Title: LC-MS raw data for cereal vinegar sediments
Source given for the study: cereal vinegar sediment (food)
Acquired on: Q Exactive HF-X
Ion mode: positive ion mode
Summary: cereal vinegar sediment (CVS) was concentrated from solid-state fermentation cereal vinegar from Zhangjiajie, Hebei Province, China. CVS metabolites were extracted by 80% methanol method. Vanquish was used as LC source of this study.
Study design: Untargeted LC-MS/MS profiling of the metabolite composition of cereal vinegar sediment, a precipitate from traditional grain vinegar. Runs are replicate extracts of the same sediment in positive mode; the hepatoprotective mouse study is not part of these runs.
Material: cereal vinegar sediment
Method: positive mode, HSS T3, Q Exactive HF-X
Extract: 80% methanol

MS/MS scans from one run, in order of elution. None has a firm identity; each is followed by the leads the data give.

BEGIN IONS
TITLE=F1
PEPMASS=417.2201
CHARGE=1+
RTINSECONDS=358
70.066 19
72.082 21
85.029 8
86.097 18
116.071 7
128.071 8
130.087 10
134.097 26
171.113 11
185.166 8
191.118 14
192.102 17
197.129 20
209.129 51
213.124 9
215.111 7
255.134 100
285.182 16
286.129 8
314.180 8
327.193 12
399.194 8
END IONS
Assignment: Fragments with one fitting formula: 171.113 C8H15N2O2+, 134.097 C9H12N+, 130.087 C6H12NO2+, 128.071 C6H10NO2+, 116.071 C5H10NO2+, 86.097 C5H12N+, 85.029 C4H5O2+, 72.082 C4H10N+, 70.066 C4H8N+. Possible markers: 86.097 (leucine or isoleucine immonium), 70.066 (proline immonium).

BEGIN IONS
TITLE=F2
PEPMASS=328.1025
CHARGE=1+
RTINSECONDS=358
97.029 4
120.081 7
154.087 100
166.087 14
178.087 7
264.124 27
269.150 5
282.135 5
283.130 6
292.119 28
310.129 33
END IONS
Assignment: Tentative composition C14H18NO8+. Confidence 0.59.
Assigned peaks: 178.087: C10H12NO2+; 166.087: C9H12NO2+; 154.087: C8H12NO2+; 120.081: C8H10N+; 97.029: C5H5O2+

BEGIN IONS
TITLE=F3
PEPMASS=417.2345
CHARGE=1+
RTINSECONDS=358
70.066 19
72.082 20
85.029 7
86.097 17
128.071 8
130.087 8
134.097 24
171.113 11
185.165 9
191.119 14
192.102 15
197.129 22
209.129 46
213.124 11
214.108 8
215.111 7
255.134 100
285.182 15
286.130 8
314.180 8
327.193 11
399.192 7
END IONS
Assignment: Fragments with one fitting formula: 171.113 C8H15N2O2+, 134.097 C9H12N+, 130.087 C6H12NO2+, 128.071 C6H10NO2+, 86.097 C5H12N+, 85.029 C4H5O2+, 72.082 C4H10N+, 70.066 C4H8N+. Possible markers: 86.097 (leucine or isoleucine immonium), 70.066 (proline immonium). Candidate ion formulas, none certain: C18H33N4O7+ (score 0.13, explains 100%).

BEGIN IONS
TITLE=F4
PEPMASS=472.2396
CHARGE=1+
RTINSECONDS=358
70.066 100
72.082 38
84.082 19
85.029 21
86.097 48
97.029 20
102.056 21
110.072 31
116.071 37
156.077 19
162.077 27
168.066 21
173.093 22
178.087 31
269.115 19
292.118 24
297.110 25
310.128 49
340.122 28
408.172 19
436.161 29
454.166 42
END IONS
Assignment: Tentative composition C20H34N5O8+. The call may need more than this one scan. Confidence 0.56.
Assigned peaks: 310.128: C13H18N4O5+•; 297.110: C13H17N2O6+; 292.118: C15H18NO5+; 269.115: C12H17N2O5+; 178.087: C10H12NO2+; 173.093: C7H13N2O3+; 168.066: C8H10NO3+; 162.077: C6H12NO4+; 156.077: C6H10N3O2+; 116.071: C5H10NO2+; 110.072: C5H8N3+; 102.056: C4H8NO2+; 97.029: C5H5O2+; 86.097: C5H12N+; 85.029: C4H5O2+; 84.082: C5H10N+; 72.082: C4H10N+; 70.066: C4H8N+

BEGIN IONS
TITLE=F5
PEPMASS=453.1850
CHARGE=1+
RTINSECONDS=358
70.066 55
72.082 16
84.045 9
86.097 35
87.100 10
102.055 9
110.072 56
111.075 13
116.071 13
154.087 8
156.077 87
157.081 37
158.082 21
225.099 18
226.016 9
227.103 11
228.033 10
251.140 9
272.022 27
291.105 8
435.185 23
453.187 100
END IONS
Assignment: Fragments with one fitting formula: 158.082 C7H12NO3+, 156.077 C6H10N3O2+, 154.087 C8H12NO2+, 116.071 C5H10NO2+, 110.072 C5H8N3+, 102.055 C4H8NO2+, 86.097 C5H12N+, 84.045 C4H6NO+, 72.082 C4H10N+, 70.066 C4H8N+. Possible markers: 110.072 (histidine immonium), 86.097 (leucine or isoleucine immonium), 70.066 (proline immonium).

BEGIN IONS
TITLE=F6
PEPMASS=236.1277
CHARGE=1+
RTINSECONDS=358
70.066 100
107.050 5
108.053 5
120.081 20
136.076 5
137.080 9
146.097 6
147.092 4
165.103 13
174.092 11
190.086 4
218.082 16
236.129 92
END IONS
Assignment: C13H18NO3+; most likely C13H17NO3 as [M+H]+. No structure assigned. Confidence 0.86.
Assigned peaks: 236.129: C13H18NO3+ (precursor); 190.086: C11H12NO2+ loss of C2H6O; 174.092: C11H12NO+ loss of C2H6O2; 146.097: C10H12N+ loss of C3H6O3; 136.076: C8H10NO+; 120.081: C8H10N+; 107.050: C7H7O+; 70.066: C4H8N+

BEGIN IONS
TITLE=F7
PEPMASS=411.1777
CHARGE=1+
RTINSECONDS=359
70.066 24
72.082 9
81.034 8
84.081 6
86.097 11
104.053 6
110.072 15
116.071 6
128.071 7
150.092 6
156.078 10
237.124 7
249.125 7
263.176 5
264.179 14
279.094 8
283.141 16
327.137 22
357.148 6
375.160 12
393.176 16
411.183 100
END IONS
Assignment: Mass differences fit 3 H2O to 357.148, C6H10O5 to 249.125. Fragments with one fitting formula: 156.078 C6H10N3O2+, 150.092 C9H12NO+, 128.071 C6H10NO2+, 116.071 C5H10NO2+, 110.072 C5H8N3+, 86.097 C5H12N+, 84.081 C5H10N+, 81.034 C5H5O+, 72.082 C4H10N+, 70.066 C4H8N+. Possible markers: 110.072 (histidine immonium), 86.097 (leucine or isoleucine immonium), 84.081 (lysine or pipecolate immonium).

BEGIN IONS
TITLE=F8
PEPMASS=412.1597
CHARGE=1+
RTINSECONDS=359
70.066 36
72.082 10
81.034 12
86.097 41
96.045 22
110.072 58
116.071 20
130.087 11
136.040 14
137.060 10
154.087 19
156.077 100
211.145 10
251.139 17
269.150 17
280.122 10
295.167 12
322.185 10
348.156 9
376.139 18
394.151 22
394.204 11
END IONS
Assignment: Mass differences fit H2O to 394.151. Fragments with one fitting formula: 156.077 C6H10N3O2+, 154.087 C8H12NO2+, 130.087 C6H12NO2+, 116.071 C5H10NO2+, 110.072 C5H8N3+, 96.045 C5H6NO+, 86.097 C5H12N+, 81.034 C5H5O+, 72.082 C4H10N+, 70.066 C4H8N+. Possible markers: 110.072 (histidine immonium), 86.097 (leucine or isoleucine immonium), 70.066 (proline immonium).

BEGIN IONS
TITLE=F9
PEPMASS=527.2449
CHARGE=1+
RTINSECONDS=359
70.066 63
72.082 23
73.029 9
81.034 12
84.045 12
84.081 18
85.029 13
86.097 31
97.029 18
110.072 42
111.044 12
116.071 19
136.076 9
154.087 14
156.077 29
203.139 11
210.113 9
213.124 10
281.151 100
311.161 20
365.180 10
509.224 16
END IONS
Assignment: Fragments with one fitting formula: 156.077 C6H10N3O2+, 154.087 C8H12NO2+, 136.076 C8H10NO+, 116.071 C5H10NO2+, 111.044 C6H7O2+, 110.072 C5H8N3+, 97.029 C5H5O2+, 86.097 C5H12N+, 85.029 C4H5O2+, 84.081 C5H10N+, 84.045 C4H6NO+, 81.034 C5H5O+, 73.029 C3H5O2+, 72.082 C4H10N+, 70.066 C4H8N+. Possible markers: 110.072 (histidine immonium), 86.097 (leucine or isoleucine immonium), 84.081 (lysine or pipecolate immonium).

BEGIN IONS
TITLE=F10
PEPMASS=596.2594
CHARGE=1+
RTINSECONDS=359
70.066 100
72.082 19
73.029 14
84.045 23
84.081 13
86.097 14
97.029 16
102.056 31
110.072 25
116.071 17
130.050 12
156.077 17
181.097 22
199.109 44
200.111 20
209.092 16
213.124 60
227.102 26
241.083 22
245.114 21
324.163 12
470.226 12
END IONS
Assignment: Fragments with one fitting formula: 156.077 C6H10N3O2+, 130.050 C5H8NO3+, 116.071 C5H10NO2+, 110.072 C5H8N3+, 102.056 C4H8NO2+, 97.029 C5H5O2+, 86.097 C5H12N+, 84.081 C5H10N+, 73.029 C3H5O2+, 72.082 C4H10N+, 70.066 C4H8N+. Possible markers: 110.072 (histidine immonium), 70.066 (proline immonium).

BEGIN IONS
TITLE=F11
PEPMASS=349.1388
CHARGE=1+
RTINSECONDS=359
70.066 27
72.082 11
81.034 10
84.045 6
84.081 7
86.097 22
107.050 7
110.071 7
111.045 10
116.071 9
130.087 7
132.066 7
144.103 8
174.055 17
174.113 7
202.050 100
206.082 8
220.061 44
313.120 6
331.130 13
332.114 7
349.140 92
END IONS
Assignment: C17H21N2O6+; most likely C17H20N2O6 as [M+H]+. No structure assigned. Confidence 0.81.
Assigned peaks: 349.140: C17H21N2O6+ (precursor); 332.114: C17H18NO6+ loss of NH3; 331.130: C17H19N2O5+ loss of H2O; 313.120: C17H17N2O4+ loss of 2 H2O; 220.061: C11H10NO4+; 206.082: C11H12NO3+; 202.050: C11H8NO3+; 174.113: C8H16NO3+; 174.055: C10H8NO2+; 144.103: C7H14NO2+; 132.066: C5H10NO3+; 130.087: C6H12NO2+; 116.071: C5H10NO2+; 111.045: C6H7O2+; 107.050: C7H7O+; 86.097: C5H12N+; 84.081: C5H10N+; 84.045: C4H6NO+; 81.034: C5H5O+; 72.082: C4H10N+; 70.066: C4H8N+

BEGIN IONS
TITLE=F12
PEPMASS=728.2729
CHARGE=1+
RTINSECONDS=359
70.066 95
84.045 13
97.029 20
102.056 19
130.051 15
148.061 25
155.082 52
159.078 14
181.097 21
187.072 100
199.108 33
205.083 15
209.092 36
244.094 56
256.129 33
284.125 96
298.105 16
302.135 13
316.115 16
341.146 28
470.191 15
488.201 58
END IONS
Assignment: Fragments with one fitting formula: 155.082 C7H11N2O2+, 130.051 C5H8NO3+, 102.056 C4H8NO2+, 97.029 C5H5O2+, 84.045 C4H6NO+, 70.066 C4H8N+. Possible markers: 70.066 (proline immonium).

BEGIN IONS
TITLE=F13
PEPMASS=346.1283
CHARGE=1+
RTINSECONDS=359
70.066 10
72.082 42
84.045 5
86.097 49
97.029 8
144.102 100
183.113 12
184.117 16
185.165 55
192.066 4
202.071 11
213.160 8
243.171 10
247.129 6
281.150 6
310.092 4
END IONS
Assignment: Fragments with one fitting formula: 144.102 C7H14NO2+, 97.029 C5H5O2+, 86.097 C5H12N+, 84.045 C4H6NO+, 72.082 C4H10N+, 70.066 C4H8N+. Possible markers: 86.097 (leucine or isoleucine immonium).

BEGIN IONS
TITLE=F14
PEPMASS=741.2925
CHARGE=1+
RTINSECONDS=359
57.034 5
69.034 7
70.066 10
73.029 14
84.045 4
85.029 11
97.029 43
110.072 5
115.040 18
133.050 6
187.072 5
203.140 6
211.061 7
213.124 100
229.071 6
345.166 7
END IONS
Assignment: Fragments with one fitting formula: 115.040 C5H7O3+, 110.072 C5H8N3+, 97.029 C5H5O2+, 85.029 C4H5O2+, 73.029 C3H5O2+, 70.066 C4H8N+.

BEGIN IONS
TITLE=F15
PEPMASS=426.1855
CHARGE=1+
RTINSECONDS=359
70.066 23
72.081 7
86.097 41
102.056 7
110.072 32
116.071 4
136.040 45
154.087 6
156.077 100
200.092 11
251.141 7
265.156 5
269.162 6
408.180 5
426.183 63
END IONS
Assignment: Fragments with one fitting formula: 156.077 C6H10N3O2+, 154.087 C8H12NO2+, 110.072 C5H8N3+, 102.056 C4H8NO2+, 86.097 C5H12N+, 72.081 C4H10N+, 70.066 C4H8N+. Possible markers: 110.072 (histidine immonium), 86.097 (leucine or isoleucine immonium), 70.066 (proline immonium).

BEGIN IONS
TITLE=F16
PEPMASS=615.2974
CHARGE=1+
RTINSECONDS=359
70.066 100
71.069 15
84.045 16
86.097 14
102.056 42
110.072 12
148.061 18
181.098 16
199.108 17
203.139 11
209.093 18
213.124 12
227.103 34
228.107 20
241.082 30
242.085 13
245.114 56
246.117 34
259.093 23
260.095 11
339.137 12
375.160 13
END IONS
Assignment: Fragments with one fitting formula: 110.072 C5H8N3+, 102.056 C4H8NO2+, 86.097 C5H12N+, 84.045 C4H6NO+, 70.066 C4H8N+. Possible markers: 84.045 (glutamate or glutamine fragment), 70.066 (proline immonium).

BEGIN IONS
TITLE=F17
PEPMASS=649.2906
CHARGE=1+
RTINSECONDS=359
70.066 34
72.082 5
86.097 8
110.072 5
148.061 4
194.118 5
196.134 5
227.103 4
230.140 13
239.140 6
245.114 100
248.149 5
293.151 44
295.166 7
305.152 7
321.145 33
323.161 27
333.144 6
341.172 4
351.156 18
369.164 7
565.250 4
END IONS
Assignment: Fragments with one fitting formula: 110.072 C5H8N3+, 86.097 C5H12N+, 70.066 C4H8N+. Possible markers: 70.066 (proline immonium).

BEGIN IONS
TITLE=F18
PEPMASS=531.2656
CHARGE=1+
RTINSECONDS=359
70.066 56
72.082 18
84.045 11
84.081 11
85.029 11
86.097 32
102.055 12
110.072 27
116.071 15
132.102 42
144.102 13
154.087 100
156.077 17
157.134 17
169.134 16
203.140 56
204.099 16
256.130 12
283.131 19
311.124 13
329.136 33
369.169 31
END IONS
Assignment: Fragments with one fitting formula: 169.134 C9H17N2O+, 157.134 C8H17N2O+, 156.077 C6H10N3O2+, 154.087 C8H12NO2+, 144.102 C7H14NO2+, 132.102 C6H14NO2+, 116.071 C5H10NO2+, 110.072 C5H8N3+, 102.055 C4H8NO2+, 86.097 C5H12N+, 85.029 C4H5O2+, 84.081 C5H10N+, 84.045 C4H6NO+, 72.082 C4H10N+, 70.066 C4H8N+. Possible markers: 110.072 (histidine immonium), 86.097 (leucine or isoleucine immonium), 70.066 (proline immonium). Candidate ion formulas, none certain: C23H39N4O10+ (score 0.21, explains 96%).

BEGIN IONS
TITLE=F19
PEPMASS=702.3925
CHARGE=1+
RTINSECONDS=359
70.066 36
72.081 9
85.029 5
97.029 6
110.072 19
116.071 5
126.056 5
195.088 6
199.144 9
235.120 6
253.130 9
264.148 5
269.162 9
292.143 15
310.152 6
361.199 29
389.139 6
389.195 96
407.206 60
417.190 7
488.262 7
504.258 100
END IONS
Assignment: Fragments with one fitting formula: 126.056 C6H8NO2+, 116.071 C5H10NO2+, 110.072 C5H8N3+, 97.029 C5H5O2+, 85.029 C4H5O2+, 72.081 C4H10N+, 70.066 C4H8N+. Possible markers: 110.072 (histidine immonium), 70.066 (proline immonium).

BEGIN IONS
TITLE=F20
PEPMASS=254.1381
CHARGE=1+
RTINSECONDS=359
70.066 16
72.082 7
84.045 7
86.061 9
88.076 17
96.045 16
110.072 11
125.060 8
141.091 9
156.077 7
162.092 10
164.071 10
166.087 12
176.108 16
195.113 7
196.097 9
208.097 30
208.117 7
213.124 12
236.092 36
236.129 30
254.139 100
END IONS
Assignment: Composition C13H20NO4+; not identified further. Confidence 0.97.
Assigned peaks: 254.139: C13H20NO4+ (precursor); 236.129: C13H18NO3+ loss of H2O; 208.097: C11H14NO3+ loss of C2H6O; 196.097: C10H14NO3+ loss of C3H6O; 176.108: C11H14NO+ loss of C2H6O3; 166.087: C9H12NO2+ loss of C4H8O2; 164.071: C9H10NO2+ loss of C4H10O2; 162.092: C10H12NO+ loss of C3H8O3; 141.091: C8H13O2+; 125.060: C7H9O2+; 96.045: C5H6NO+; 88.076: C4H10NO+; 86.061: C4H8NO+; 84.045: C4H6NO+; 72.082: C4H10N+; 70.066: C4H8N+

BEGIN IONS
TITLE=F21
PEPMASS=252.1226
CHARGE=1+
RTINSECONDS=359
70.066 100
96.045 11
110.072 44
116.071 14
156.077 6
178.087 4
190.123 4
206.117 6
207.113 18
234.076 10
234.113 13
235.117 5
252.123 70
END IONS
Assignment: Tentative composition C13H18NO4+. Confidence 0.56.
Assigned peaks: 252.123: C13H18NO4+ (precursor); 234.113: C13H16NO3+ loss of H2O; 190.123: C12H16NO+ loss of CH2O3; 178.087: C10H12NO2+ loss of C3H6O2; 116.071: C5H10NO2+; 96.045: C5H6NO+; 70.066: C4H8N+

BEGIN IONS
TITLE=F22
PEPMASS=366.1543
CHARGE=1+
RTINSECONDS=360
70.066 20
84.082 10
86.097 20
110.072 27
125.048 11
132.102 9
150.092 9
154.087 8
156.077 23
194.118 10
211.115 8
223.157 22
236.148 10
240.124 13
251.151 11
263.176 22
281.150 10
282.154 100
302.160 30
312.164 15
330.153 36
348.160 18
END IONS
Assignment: Fragments with one fitting formula: 156.077 C6H10N3O2+, 154.087 C8H12NO2+, 150.092 C9H12NO+, 132.102 C6H14NO2+, 110.072 C5H8N3+, 86.097 C5H12N+, 84.082 C5H10N+, 70.066 C4H8N+. Possible markers: 110.072 (histidine immonium), 86.097 (leucine or isoleucine immonium), 70.066 (proline immonium).
